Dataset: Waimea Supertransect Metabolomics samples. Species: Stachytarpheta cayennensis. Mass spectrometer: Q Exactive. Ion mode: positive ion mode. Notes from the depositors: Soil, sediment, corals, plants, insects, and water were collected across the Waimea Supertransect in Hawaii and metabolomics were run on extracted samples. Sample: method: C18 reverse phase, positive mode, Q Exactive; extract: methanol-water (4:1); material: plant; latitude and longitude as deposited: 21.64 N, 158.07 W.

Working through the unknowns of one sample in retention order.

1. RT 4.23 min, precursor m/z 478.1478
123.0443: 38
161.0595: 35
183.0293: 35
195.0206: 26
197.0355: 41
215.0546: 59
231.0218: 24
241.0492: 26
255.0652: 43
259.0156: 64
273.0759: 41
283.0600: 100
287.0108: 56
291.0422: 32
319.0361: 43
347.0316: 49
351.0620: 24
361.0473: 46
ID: Likely metal adduct ion. Estimated probability 0.60.

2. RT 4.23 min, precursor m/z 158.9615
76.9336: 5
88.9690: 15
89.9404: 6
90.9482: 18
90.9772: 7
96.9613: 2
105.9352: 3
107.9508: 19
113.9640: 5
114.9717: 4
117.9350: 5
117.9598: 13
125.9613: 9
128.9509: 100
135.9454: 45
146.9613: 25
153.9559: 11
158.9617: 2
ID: Likely inorganic or metal-containing ion. Estimated probability 0.80.

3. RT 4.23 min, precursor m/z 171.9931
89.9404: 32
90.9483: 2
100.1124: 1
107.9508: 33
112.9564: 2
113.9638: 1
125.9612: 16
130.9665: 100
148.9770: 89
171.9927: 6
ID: Likely inorganic or metal-containing ion. Estimated probability 0.80.

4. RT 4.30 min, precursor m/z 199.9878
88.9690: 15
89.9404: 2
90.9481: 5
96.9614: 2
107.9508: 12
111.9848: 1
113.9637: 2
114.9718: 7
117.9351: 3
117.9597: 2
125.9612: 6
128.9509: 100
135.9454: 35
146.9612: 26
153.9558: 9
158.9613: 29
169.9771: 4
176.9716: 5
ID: Likely inorganic or metal-containing ion. Estimated probability 0.80.

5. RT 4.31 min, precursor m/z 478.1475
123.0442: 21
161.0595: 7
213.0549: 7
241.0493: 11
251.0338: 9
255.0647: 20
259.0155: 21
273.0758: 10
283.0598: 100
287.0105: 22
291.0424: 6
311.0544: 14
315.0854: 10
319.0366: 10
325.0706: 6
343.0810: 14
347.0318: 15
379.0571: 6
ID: Likely metal adduct ion. Estimated probability 0.60.

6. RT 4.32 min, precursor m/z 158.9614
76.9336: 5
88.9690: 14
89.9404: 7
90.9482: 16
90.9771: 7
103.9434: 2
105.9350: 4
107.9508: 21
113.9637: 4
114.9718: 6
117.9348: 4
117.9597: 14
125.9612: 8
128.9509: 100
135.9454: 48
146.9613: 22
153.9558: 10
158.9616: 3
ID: Likely inorganic or metal-containing ion. Estimated probability 0.80.

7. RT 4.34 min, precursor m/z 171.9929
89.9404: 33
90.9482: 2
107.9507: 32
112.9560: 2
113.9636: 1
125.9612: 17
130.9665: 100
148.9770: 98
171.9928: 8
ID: Likely inorganic or metal-containing ion. Estimated probability 0.80.

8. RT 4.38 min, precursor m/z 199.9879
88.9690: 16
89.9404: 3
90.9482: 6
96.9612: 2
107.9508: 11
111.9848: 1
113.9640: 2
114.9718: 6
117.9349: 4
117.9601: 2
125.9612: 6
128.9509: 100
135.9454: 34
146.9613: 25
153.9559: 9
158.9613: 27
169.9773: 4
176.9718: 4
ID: Likely inorganic or metal-containing ion. Estimated probability 0.80.
